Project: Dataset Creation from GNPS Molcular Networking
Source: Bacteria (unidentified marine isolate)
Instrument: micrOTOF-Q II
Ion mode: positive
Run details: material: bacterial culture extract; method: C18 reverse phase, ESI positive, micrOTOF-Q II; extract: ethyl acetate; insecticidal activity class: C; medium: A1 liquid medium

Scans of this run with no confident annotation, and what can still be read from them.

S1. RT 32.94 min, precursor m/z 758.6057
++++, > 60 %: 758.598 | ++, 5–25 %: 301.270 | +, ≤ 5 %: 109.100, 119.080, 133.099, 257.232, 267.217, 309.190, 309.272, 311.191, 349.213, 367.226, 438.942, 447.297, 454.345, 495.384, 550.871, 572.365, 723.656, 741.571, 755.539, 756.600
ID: Losses from the precursor: NH3 to 741.571. No formula scored well. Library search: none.

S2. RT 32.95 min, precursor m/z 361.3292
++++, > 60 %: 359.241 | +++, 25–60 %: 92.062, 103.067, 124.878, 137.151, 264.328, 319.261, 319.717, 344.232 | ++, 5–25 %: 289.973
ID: Ion formula probably C21H45O4+. This ion alone may not settle the call. Much of the strong signal is not assigned to this ion.

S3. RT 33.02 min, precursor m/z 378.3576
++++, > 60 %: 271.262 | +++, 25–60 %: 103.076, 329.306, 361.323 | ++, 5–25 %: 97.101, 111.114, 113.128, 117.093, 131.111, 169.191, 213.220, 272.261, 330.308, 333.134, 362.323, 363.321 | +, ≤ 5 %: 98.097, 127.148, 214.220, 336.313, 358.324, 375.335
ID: Ion formula C21H48NO4+; adduct and structure open. A better scan would help confirm this. Much of the strong signal is not assigned to this ion.

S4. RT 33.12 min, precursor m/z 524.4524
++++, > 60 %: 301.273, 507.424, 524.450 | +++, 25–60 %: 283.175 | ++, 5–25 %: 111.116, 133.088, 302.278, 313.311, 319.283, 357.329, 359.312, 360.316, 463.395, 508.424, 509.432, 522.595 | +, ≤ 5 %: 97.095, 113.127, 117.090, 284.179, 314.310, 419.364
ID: Ion formula C28H62NO7+; adduct and structure open. Class: Organooxygen compounds. (p = 1.00).
Assigned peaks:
- m/z 111.116 C8H15+
- m/z 117.090 C6H13O2+
- m/z 283.175 C12H27O7+
- m/z 319.283 C18H39O4+
- m/z 463.395 C26H55O6+ loss of C2H7NO
- m/z 507.424 C28H59O7+ loss of NH3
- m/z 508.424 C27H58NO7+ loss of CH4
- m/z 524.450 precursor

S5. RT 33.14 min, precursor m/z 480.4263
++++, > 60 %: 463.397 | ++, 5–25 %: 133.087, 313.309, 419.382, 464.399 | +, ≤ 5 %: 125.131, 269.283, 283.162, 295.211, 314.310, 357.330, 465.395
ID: [M+NH4]+ of C26H54O6; a weak lead is 2-[2-[2-[2-(2-hexadecoxyethoxy)ethoxy]ethoxy]ethoxy]ethanol, CCCCCCCCCCCCCCCCOCCOCCOCCOCCOCCO or something close to it. A better scan would help confirm this. (p = 0.50).
Candidates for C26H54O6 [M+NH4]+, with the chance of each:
- 2-[2-[2-[2-(2-hexadecoxyethoxy)ethoxy]ethoxy]ethoxy]ethanol, CCCCCCCCCCCCCCCCOCCOCCOCCOCCOCCO, p=0.50
- other, p=0.50
Assigned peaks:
- m/z 463.397 C26H55O6+ loss of NH3

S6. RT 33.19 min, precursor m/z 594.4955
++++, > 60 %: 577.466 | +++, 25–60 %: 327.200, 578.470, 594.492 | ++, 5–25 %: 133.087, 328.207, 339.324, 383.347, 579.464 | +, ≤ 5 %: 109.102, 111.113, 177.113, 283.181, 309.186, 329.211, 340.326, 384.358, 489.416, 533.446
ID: [M+NH4]+ of C32H64O8; a weak lead is CCCCCCCCC=CCCCCCCCCOCCOCCOCCOCCOCCOCCOCCO or something close to it. (p = 0.55).
Candidates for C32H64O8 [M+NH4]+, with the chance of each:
- CCCCCCCCC=CCCCCCCCCOCCOCCOCCOCCOCCOCCOCCO, p=0.55
- other, p=0.45
Assigned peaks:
- m/z 327.200 C14H31O8+
- m/z 577.466 C32H65O8+ loss of NH3
- m/z 594.492 precursor

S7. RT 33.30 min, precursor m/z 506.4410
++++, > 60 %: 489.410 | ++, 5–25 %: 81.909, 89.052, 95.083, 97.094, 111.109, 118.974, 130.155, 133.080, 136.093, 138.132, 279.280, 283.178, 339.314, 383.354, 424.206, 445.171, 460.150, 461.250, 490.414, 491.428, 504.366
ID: Ion C28H60NO6+, likely [M+NH4]+ of C28H56O6; structure open. A better scan would help confirm this. (p = 0.80).
Candidates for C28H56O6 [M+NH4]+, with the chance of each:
- CCCCCCCCC=CCCCCCCCCOCCOCCOCCOCCOCCO, p=0.37
- other, p=0.63
Assigned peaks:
- m/z 95.083 C7H11+
- m/z 489.410 C28H57O6+ loss of NH3

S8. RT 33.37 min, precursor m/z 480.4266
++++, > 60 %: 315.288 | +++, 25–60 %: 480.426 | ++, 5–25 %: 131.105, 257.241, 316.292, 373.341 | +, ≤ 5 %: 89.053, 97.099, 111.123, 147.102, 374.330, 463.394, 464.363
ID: Ion formula probably C26H58NO6+. Much of the strong signal is not assigned to this ion.

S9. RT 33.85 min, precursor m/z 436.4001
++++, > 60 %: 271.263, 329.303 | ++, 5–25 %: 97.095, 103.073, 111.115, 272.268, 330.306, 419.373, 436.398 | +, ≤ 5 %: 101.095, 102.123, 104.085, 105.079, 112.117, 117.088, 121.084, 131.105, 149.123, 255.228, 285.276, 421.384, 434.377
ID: Ion formula probably C24H54NO5+. Much of the strong signal is not assigned to this ion.

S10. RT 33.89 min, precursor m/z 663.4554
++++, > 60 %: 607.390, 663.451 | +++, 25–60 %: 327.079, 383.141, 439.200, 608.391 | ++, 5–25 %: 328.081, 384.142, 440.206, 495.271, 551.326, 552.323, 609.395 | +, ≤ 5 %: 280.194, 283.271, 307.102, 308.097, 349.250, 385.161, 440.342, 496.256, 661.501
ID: Ion formula C42H64O4P+; adduct and structure open. A better scan would help confirm this. (p = 0.92).
Assigned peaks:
- m/z 383.141 C22H24O4P+
- m/z 439.200 C26H32O4P+
- m/z 551.326 C34H48O4P+ loss of C8H16
- m/z 607.390 C38H56O4P+ loss of C4H8
- m/z 663.451 precursor

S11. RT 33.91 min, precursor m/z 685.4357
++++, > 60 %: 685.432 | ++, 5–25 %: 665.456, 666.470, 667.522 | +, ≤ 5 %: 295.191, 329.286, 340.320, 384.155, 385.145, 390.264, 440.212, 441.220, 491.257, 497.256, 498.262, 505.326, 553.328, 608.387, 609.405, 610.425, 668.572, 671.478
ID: Ion formula probably C42H63NaO4P+. This ion alone may not settle the call.

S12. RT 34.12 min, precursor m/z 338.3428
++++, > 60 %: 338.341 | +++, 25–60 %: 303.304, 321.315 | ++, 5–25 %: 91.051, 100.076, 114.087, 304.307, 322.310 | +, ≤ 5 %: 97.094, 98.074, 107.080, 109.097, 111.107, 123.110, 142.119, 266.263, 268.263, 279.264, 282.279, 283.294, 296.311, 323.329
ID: Ion formula probably C22H44NO+. (p = 0.87).
Assigned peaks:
- m/z 100.076 C5H10NO+
- m/z 268.263 C17H34NO+ loss of C5H10
- m/z 279.264 C19H35O+ loss of C3H9N
- m/z 282.279 C18H36NO+ loss of C4H8
- m/z 303.304 C22H39+ loss of H2O + NH3
- m/z 321.315 C22H41O+ loss of NH3
- m/z 322.310 C21H40NO+ loss of CH4
- m/z 338.341 precursor

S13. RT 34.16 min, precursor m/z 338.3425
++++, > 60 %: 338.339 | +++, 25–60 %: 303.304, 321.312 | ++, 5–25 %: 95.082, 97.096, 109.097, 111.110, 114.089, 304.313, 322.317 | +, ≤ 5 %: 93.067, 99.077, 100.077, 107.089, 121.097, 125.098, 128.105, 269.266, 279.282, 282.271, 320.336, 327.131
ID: Ion C22H44NO+, likely [M+H]+ of C22H43NO; structure open. Class: Fatty Acyls. (p = 0.96).
Assigned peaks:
- m/z 114.089 C6H12NO+
- m/z 128.105 C7H14NO+
- m/z 303.304 C22H39+ loss of H2O + NH3
- m/z 321.312 C22H41O+ loss of NH3
- m/z 338.339 precursor

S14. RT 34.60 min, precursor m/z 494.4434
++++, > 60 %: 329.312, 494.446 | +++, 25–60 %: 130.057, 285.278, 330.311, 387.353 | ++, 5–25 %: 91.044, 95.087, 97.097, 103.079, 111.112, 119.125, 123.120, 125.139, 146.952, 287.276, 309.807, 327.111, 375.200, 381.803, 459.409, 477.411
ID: Low-mass fragments fit 95.087 C7H11+. No formula scored well. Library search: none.

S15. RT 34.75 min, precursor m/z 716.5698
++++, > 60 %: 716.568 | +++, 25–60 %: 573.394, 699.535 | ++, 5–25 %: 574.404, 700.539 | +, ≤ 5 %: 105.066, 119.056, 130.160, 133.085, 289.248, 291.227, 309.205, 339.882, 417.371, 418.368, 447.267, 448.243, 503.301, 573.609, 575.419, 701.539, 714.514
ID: Losses from the precursor: NH3 to 699.535. Low-mass fragments fit 130.160 C8H20N+. No formula scored well. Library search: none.

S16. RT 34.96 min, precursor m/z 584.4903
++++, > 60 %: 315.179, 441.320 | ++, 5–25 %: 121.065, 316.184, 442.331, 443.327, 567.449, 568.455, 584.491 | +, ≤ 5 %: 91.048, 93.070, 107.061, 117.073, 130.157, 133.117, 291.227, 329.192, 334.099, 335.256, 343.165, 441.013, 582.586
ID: Ion formula probably C34H66NO6+. (p = 0.68).
Assigned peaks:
- m/z 121.065 C8H9O+
- m/z 315.179 C16H27O6+
- m/z 441.320 C25H45O6+ loss of C9H21N
- m/z 568.455 C33H62NO6+ loss of CH4
- m/z 584.491 precursor
